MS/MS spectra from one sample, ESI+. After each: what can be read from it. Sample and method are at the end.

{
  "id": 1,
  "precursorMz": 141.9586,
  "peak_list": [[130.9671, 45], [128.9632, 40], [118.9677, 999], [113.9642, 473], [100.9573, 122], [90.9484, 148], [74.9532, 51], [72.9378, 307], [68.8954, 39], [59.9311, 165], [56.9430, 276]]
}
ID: Likely inorganic or metal-containing ion. It comes off at 23.7 min.

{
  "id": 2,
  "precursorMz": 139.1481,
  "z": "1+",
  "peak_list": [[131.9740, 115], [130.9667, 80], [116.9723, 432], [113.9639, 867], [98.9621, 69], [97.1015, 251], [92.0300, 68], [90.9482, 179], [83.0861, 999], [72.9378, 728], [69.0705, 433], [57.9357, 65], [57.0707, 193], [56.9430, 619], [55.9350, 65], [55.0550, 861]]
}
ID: The ion is C10H19+. Some main peaks are unassigned, so the spectrum may be mixed. It comes off at 23.8 min.

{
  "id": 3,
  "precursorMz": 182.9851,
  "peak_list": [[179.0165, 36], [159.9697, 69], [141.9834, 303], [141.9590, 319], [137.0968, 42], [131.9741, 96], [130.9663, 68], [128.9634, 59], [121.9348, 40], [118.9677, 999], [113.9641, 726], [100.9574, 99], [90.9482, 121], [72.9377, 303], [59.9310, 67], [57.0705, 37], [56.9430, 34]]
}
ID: Likely inorganic or metal-containing ion. It comes off at 23.8 min.

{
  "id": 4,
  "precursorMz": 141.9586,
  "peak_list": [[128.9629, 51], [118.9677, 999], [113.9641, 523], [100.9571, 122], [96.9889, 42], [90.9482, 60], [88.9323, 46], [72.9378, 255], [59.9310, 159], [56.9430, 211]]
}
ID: Likely inorganic or metal-containing ion. It comes off at 24.1 min.

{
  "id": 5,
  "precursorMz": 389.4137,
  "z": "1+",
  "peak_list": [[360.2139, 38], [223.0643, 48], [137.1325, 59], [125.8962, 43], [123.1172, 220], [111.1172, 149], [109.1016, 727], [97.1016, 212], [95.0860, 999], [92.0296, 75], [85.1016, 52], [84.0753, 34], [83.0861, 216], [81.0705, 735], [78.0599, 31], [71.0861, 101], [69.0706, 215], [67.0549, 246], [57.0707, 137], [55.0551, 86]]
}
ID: Tentative composition C28H53+. It comes off at 24.4 min.
Peaks: 55.0551: C4H7+ | 57.0707: C4H9+ | 67.0549: C5H7+ | 69.0706: C5H9+ | 71.0861: C5H11+ | 81.0705: C6H9+ | 83.0861: C6H11+ | 85.1016: C6H13+ | 95.0860: C7H11+ | 97.1016: C7H13+ | 109.1016: C8H13+ | 111.1172: C8H15+ | 123.1172: C9H15+ | 137.1325: C10H17+

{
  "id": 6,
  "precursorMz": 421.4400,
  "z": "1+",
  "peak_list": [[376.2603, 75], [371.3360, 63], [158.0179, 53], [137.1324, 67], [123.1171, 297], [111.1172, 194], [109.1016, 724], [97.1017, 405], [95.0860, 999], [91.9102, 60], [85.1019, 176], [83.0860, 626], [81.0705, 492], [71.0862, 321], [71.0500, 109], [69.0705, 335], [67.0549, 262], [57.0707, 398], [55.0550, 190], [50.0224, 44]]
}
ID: Ranked ion formulas (unconfirmed): C29H57O+, score 0.90. Top candidate: [M+H]+ of C29H56O. Under C29H57O+: fragment formulas: 137.1324 C10H17+, 123.1171 C9H15+, 111.1172 C8H15+, 109.1016 C8H13+, 97.1017 C7H13+, 95.0860 C7H11+, 85.1019 C6H13+, 83.0860 C6H11+, 81.0705 C6H9+, 71.0862 C5H11+, 71.0500 C4H7O+, 69.0705 C5H9+, 67.0549 C5H7+, 57.0707 C4H9+, 55.0550 C4H7+. It comes off at 24.4 min.

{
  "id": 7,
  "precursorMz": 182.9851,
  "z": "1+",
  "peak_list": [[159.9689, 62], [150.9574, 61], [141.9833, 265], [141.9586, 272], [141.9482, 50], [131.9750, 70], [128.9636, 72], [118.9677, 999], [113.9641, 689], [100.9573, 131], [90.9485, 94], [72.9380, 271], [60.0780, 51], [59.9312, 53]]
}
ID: Likely inorganic or metal-containing ion. It comes off at 24.4 min.

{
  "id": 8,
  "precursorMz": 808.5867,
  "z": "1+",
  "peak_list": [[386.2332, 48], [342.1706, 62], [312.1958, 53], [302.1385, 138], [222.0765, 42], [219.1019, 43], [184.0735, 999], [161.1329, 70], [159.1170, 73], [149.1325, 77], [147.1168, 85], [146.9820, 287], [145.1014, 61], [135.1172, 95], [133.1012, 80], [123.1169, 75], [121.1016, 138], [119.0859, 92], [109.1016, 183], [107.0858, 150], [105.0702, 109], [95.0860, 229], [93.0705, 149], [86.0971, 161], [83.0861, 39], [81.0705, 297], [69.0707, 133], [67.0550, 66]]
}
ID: Fragments with one fitting formula: 161.1329 C12H17+, 159.1170 C12H15+, 145.1014 C11H13+, 135.1172 C10H15+, 133.1012 C10H13+, 123.1169 C9H15+, 121.1016 C9H13+, 119.0859 C9H11+, 109.1016 C8H13+, 107.0858 C8H11+, 105.0702 C8H9+, 95.0860 C7H11+, 93.0705 C7H9+, 86.0971 C5H12N+, 81.0705 C6H9+, 69.0707 C5H9+, 67.0550 C5H7+. It comes off at 24.5 min.

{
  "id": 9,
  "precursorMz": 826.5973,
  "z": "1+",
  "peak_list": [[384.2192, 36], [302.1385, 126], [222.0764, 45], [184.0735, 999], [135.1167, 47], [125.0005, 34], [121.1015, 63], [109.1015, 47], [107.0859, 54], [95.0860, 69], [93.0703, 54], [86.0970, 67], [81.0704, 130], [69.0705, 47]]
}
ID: Fragments with one fitting formula: 121.1015 C9H13+, 107.0859 C8H11+, 95.0860 C7H11+, 93.0703 C7H9+, 86.0970 C5H12N+, 81.0704 C6H9+. It comes off at 24.6 min.

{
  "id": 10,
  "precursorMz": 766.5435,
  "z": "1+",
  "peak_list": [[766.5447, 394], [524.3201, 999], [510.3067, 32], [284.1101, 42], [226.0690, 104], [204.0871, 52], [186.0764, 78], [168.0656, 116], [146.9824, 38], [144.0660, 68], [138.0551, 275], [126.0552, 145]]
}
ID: Fragments with one fitting formula: 144.0660 C6H10NO3+, 138.0551 C7H8NO2+, 126.0552 C6H8NO2+. It comes off at 24.6 min.

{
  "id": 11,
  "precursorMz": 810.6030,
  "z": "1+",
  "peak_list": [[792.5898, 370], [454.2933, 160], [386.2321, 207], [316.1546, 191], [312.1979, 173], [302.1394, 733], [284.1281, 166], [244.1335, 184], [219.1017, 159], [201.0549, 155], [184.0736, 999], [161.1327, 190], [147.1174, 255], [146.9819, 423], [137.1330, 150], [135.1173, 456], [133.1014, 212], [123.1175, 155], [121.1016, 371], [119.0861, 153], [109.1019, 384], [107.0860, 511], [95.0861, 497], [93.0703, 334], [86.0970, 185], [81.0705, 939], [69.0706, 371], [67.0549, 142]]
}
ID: Fragments with one fitting formula: 161.1327 C12H17+, 147.1174 C11H15+, 137.1330 C10H17+, 135.1173 C10H15+, 133.1014 C10H13+, 123.1175 C9H15+, 121.1016 C9H13+, 119.0861 C9H11+, 109.1019 C8H13+, 107.0860 C8H11+, 95.0861 C7H11+, 93.0703 C7H9+, 86.0970 C5H12N+, 81.0705 C6H9+, 69.0706 C5H9+, 67.0549 C5H7+. It comes off at 24.7 min.

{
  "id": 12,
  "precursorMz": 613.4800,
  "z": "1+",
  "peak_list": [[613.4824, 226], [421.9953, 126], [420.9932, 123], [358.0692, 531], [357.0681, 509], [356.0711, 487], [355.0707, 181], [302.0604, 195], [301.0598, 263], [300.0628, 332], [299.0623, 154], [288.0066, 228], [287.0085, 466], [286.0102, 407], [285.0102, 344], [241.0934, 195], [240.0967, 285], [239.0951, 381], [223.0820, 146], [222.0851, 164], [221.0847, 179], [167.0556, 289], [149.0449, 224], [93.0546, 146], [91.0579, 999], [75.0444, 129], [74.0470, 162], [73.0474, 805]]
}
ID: Fragments with one fitting formula: 149.0449 C5H9O5+, 93.0546 C3H9O3+, 75.0444 C3H7O2+. It comes off at 25.0 min.

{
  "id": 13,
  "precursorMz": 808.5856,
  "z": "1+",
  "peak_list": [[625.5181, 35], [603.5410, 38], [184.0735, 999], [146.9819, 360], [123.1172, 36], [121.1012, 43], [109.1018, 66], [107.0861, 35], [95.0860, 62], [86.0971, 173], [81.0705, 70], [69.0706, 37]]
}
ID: Tentative composition C44H84NNaO8P+. It comes off at 25.0 min.
Peaks: 81.0705: C6H9+ | 86.0971: C5H12N+ | 95.0860: C7H11+ | 109.1018: C8H13+ | 121.1012: C9H13+ | 146.9819: C2H5NaO4P+

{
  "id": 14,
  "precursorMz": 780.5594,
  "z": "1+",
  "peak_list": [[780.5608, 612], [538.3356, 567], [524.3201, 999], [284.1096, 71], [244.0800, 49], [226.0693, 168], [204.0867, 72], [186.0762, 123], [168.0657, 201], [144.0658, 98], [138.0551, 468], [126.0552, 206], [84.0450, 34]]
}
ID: Fragments with one fitting formula: 144.0658 C6H10NO3+, 138.0551 C7H8NO2+, 126.0552 C6H8NO2+. It comes off at 25.0 min.

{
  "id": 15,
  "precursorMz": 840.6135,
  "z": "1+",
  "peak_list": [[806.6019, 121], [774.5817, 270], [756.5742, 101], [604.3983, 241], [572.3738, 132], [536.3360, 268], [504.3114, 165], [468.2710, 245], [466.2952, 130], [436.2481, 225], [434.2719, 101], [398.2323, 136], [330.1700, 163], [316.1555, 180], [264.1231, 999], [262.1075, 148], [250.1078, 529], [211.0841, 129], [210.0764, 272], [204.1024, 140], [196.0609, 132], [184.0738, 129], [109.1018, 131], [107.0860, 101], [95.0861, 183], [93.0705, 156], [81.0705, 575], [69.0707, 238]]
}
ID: Fragments with one fitting formula: 109.1018 C8H13+, 107.0860 C8H11+, 95.0861 C7H11+, 93.0705 C7H9+, 81.0705 C6H9+, 69.0707 C5H9+. It comes off at 25.2 min.

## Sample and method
Organism or sample type: Caenorhabditis elegans
Acquired on: Q Exactive HF
Method: MS2 acquisition: top5
Genotype: glo-1 null mutant
Material: worm body (endo-metabolome)
Data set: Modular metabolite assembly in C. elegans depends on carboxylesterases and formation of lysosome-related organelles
